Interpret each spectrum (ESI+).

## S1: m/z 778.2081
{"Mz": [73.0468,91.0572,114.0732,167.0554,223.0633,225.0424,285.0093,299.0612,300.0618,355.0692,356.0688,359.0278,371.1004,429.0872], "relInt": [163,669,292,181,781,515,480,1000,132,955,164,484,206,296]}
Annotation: Reads as siloxane background ion. Observed at 9.2 min.

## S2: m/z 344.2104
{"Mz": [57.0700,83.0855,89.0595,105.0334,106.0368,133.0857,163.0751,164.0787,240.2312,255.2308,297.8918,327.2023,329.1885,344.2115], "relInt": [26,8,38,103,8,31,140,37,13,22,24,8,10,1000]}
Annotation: Small ions: 133.0857 C6H13O3+, 89.0595 C4H9O2+, 83.0855 C6H11+, 57.0700 C4H9+. Observed at 8.8 min.

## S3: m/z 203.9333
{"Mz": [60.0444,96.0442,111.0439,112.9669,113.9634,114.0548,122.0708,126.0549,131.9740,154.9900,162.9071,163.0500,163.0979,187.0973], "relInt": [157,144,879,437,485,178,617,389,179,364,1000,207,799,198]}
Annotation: Unassigned. Observed at 9.1 min.

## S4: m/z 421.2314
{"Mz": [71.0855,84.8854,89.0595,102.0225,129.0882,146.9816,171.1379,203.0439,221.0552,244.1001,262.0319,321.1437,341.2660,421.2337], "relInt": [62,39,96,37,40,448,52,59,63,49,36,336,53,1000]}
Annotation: [M+Na]+ of C18H39O7P, probably Tri(butoxyethyl)phosphate, CCCCOCCOP(=O)(OCCOCCCC)OCCOCCCC. Observed at 9.0 min.
Chance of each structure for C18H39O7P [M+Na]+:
  Tri(butoxyethyl)phosphate, CCCCOCCOP(=O)(OCCOCCCC)OCCOCCCC, p=0.86
  something else, p=0.14
Peaks:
  71.0855 = C5H11+
  89.0595 = C4H9O2+
  146.9816 = C2H5NaO4P+
  171.1379 = C10H19O2+
  203.0439 = C6H13NaO4P+
  221.0552 = C6H15NaO5P+
  321.1437 = C12H27NaO6P+ (loss of C6H12O)
  341.2660 = C18H38NaO4+ (loss of HPO3)
  421.2337 = C18H39NaO7P+ (precursor)

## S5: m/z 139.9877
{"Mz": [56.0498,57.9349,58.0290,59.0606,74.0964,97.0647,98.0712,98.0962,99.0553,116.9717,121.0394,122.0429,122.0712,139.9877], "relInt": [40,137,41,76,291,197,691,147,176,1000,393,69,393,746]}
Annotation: Reads as inorganic or metal-containing ion. A better scan would help confirm this. Observed at 9.1 min.

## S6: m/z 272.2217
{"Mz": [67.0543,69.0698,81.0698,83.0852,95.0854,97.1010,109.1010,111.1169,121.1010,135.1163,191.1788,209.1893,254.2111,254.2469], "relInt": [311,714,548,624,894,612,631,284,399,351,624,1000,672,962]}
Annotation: Best ion formula, uncertain: C15H30NO3+. This ion alone may not settle the call. Observed at 9.0 min.
Peaks:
  67.0543 = C5H7+
  69.0698 = C5H9+
  81.0698 = C6H9+ (loss of C9H21NO3)
  83.0852 = C6H11+ (loss of C9H19NO3)
  95.0854 = C7H11+ (loss of C8H19NO3)
  97.1010 = C7H13+ (loss of C8H17NO3)
  109.1010 = C8H13+ (loss of C7H17NO3)
  111.1169 = C8H15+ (loss of C7H15NO3)
  121.1010 = C9H13+ (loss of C6H17NO3)
  135.1163 = C10H15+ (loss of C5H15NO3)
  191.1788 = C14H23+ (loss of CH7NO3)
  209.1893 = C14H25O+ (loss of CH5NO2)
  254.2111 = C15H28NO2+ (loss of H2O)

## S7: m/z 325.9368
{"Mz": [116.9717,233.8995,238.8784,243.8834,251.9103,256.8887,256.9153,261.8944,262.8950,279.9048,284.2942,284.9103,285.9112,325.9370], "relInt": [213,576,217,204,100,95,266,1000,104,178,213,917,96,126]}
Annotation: Reads as inorganic or metal-containing ion. Observed at 9.2 min.

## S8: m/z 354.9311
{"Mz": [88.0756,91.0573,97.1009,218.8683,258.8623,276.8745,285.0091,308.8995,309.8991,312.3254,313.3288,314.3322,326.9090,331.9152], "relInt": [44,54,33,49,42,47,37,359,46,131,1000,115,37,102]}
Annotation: Reads as inorganic or metal-containing ion. A better scan would help confirm this. Observed at 9.2 min.

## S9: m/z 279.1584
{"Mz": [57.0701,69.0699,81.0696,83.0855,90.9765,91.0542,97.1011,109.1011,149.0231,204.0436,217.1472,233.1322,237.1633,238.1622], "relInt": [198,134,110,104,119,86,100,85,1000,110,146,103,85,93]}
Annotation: Likely formula C16H22O4 ([M+H]+, ion C16H23O4+). Likely class: Benzene and substituted derivatives. Observed at 9.2 min.
Chance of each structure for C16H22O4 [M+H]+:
  Dibutyl phthalate, CCCCOC(=O)c1ccccc1C(=O)OCCCC, p=0.07
  Octyl hydrogen phthalate, CCCCCCCCOC(=O)c1ccccc1C(=O)O, p=0.05
  Diisobutyl phthalate, CC(C)COC(=O)c1ccccc1C(=O)OCC(C)C, p=0.05
  something else, p=0.83
Peaks:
  57.0701 = C4H9+
  69.0699 = C5H9+
  81.0696 = C6H9+ (loss of C10H14O4)
  83.0855 = C6H11+ (loss of C10H12O4)
  91.0542 = C7H7+ (loss of C9H16O4)
  97.1011 = C7H13+ (loss of C9H10O4)
  109.1011 = C8H13+ (loss of C8H10O4)
  149.0231 = C8H5O3+ (loss of C8H18O)

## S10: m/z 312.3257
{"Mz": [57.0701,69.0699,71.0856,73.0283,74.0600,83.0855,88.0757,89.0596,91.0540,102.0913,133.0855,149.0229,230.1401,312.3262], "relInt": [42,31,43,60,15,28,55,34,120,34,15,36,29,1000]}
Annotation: Composition C20H42NO+; not identified further. Possibly formed in the source. Observed at 9.1 min.

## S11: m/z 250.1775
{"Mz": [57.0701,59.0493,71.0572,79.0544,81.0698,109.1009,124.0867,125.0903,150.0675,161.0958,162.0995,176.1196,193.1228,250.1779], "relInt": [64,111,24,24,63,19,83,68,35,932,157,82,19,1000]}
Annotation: Composition C13H25NNaO2+; not identified further. This ion alone may not settle the call. Observed at 8.7 min.

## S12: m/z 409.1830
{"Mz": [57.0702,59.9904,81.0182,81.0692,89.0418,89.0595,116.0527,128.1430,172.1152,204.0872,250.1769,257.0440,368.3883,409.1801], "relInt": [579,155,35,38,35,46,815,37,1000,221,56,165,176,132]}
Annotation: Best ion formula, uncertain: C19H30NaO8+. This ion alone may not settle the call. Some main peaks are unassigned, so the spectrum may be mixed. Observed at 8.9 min.

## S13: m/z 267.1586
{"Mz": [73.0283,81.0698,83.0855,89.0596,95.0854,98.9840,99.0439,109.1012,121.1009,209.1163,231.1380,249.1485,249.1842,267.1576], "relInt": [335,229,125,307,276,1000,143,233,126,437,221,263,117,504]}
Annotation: Best ion formula, uncertain: C15H23O4+. A better scan would help confirm this. Observed at 8.8 min.
Peaks:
  73.0283 = C3H5O2+ (loss of C12H18O2)
  81.0698 = C6H9+ (loss of C9H14O4)
  83.0855 = C6H11+ (loss of C9H12O4)
  95.0854 = C7H11+ (loss of C8H12O4)
  99.0439 = C5H7O2+ (loss of C10H16O2)
  109.1012 = C8H13+ (loss of C7H10O4)
  121.1009 = C9H13+ (loss of C6H10O4)
  209.1163 = C12H17O3+ (loss of C3H6O)
  231.1380 = C15H19O2+ (loss of 2 H2O)
  249.1485 = C15H21O3+ (loss of H2O)
  267.1576 = C15H23O4+ (precursor)

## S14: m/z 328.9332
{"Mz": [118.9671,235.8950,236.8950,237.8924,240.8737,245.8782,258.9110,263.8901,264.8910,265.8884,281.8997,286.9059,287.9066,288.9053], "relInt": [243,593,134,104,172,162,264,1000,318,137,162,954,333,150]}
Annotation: Reads as inorganic or metal-containing ion. Observed at 9.3 min.

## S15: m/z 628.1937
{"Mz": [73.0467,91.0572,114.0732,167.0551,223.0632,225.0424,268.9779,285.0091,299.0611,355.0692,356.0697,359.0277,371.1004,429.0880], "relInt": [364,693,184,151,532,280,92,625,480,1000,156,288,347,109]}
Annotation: Reads as siloxane background ion. Observed at 9.0 min.

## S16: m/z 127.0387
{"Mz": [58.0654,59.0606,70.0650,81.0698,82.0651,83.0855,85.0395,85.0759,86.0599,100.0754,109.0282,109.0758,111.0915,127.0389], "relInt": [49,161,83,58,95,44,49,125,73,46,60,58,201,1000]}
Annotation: Mass differences fit H2O to 109.0282. Small ions: 109.0282 C6H5O2+, 85.0395 C3H5N2O+. Observed at 9.0 min.

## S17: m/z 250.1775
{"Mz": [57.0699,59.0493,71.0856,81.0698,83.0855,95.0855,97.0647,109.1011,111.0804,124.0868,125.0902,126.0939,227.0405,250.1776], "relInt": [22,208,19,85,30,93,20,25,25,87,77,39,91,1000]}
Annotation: [M+Na]+ of C13H25NO2; a weak lead is 13-aminotridec-8-enoic acid, NCCCCC=CCCCCCCC(=O)O or something close to it. This ion alone may not settle the call. Observed at 9.3 min.
Peaks:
  57.0699 = C4H9+ (loss of C9H16NNaO2)
  59.0493 = C3H7O+ (loss of C10H18NNaO)
  71.0856 = C5H11+ (loss of C8H14NNaO2)
  81.0698 = C6H9+ (loss of C7H16NNaO2)
  83.0855 = C6H11+ (loss of C7H14NNaO2)
  95.0855 = C7H11+ (loss of C6H14NNaO2)
  97.0647 = C6H9O+ (loss of C7H16NNaO)
  109.1011 = C8H13+ (loss of C5H12NNaO2)
  111.0804 = C7H11O+ (loss of C6H14NNaO)
  250.1776 = C13H25NNaO2+ (precursor)

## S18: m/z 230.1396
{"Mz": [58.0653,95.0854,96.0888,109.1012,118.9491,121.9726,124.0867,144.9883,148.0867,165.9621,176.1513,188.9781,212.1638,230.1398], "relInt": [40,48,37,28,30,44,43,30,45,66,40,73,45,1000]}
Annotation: Composition C12H16N5+; not identified further. A better scan would help confirm this. Observed at 9.2 min.

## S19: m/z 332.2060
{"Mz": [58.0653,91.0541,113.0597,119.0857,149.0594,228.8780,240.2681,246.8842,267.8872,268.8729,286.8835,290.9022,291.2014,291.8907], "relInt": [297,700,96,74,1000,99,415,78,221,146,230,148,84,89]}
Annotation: Best ion formula, uncertain: C16H30NO6+. The call may need more than this one scan. Observed at 9.3 min.
Peaks:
  58.0653 = C3H8N+
  91.0541 = C7H7+
  113.0597 = C6H9O2+
  119.0857 = C9H11+
  149.0594 = C9H9O2+ (loss of C7H21NO4)

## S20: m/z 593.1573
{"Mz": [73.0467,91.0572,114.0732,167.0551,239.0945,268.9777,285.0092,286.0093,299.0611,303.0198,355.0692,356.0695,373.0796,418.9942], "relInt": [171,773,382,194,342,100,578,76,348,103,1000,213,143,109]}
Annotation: Reads as siloxane background ion. Observed at 9.0 min.

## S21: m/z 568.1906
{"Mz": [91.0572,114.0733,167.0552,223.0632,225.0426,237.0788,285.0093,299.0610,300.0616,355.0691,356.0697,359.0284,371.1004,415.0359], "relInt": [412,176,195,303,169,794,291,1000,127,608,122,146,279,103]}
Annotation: Reads as siloxane background ion. Observed at 9.3 min.

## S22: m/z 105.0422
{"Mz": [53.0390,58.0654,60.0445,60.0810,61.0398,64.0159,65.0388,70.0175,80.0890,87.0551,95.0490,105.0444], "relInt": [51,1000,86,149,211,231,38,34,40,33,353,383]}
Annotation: Small ions: 60.0445 C2H6NO+, 53.0390 C4H5+. Observed at 9.0 min.

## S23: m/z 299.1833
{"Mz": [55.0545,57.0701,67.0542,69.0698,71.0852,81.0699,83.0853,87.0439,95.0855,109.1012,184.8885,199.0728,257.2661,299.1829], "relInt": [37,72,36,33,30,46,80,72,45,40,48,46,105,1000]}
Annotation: Best ion formula, uncertain: C14H28NaO5+. A better scan would help confirm this. Observed at 8.8 min.
Chance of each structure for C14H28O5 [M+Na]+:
  2,3,14-trihydroxytetradecanoic acid, O=C(O)C(O)C(O)CCCCCCCCCCCO, p=0.12
  something else, p=0.88
Peaks:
  55.0545 = C4H7+
  57.0701 = C4H9+
  67.0542 = C5H7+
  69.0698 = C5H9+
  71.0852 = C5H11+
  81.0699 = C6H9+
  83.0853 = C6H11+
  87.0439 = C4H7O2+
  95.0855 = C7H11+
  109.1012 = C8H13+ (loss of C6H15NaO5)
  299.1829 = C14H28NaO5+ (precursor)

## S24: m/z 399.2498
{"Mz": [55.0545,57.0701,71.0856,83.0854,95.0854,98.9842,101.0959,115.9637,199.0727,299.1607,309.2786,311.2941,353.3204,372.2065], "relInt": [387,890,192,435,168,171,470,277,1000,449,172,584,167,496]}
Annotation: [M+H]+ of C18H39O7P, probably Tri(butoxyethyl)phosphate, CCCCOCCOP(=O)(OCCOCCCC)OCCOCCCC. Likely class: Organic phosphoric acids and derivatives. Observed at 8.8 min.
Chance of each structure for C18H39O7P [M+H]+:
  Tri(butoxyethyl)phosphate, CCCCOCCOP(=O)(OCCOCCCC)OCCOCCCC, p=0.90
  something else, p=0.10
Peaks:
  55.0545 = C4H7+
  57.0701 = C4H9+ from *CCCC
  71.0856 = C5H11+
  83.0854 = C6H11+
  95.0854 = C7H11+
  98.9842 = H4O4P+
  101.0959 = C6H13O+ from *CCOCCCC
  199.0727 = C6H16O5P+
  299.1607 = C12H28O6P+ from *OP(=O)(OCCOCCCC)OCCOCCCC

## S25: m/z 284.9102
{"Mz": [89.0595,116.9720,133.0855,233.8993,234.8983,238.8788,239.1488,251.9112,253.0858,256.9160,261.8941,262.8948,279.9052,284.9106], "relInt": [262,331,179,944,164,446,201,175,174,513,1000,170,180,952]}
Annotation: Reads as inorganic or metal-containing ion. Observed at 9.3 min.

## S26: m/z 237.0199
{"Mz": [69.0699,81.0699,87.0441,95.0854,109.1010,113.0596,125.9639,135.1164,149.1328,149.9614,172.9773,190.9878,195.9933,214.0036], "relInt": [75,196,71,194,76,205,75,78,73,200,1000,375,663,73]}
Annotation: Reads as inorganic or metal-containing ion. Observed at 8.9 min.

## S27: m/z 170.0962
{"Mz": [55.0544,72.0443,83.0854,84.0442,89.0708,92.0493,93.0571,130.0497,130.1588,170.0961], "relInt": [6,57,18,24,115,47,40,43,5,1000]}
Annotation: Composition C12H12N+; not identified further. Possibly formed in the source. Observed at 9.0 min.

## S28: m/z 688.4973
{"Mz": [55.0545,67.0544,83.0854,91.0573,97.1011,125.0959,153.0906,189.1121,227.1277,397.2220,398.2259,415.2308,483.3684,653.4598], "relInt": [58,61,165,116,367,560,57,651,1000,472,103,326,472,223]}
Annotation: Best ion formula, uncertain: C37H70NO10+. Observed at 9.1 min.
Peaks:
  55.0545 = C4H7+
  67.0544 = C5H7+
  83.0854 = C6H11+
  97.1011 = C7H13+
  125.0959 = C8H13O+
  153.0906 = C9H13O2+
  189.1121 = C9H17O4+
  227.1277 = C12H19O4+
  415.2308 = C21H35O8+
  483.3684 = C28H51O6+
  653.4598 = C37H65O9+ (loss of H2O + NH3)

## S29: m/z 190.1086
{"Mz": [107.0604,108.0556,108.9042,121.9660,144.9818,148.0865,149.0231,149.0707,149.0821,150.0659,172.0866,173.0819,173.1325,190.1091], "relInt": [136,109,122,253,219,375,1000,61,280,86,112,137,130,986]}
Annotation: Composition C9H12N5+; not identified further. A better scan would help confirm this. Observed at 9.0 min.

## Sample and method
Instrument: Q Exactive
Run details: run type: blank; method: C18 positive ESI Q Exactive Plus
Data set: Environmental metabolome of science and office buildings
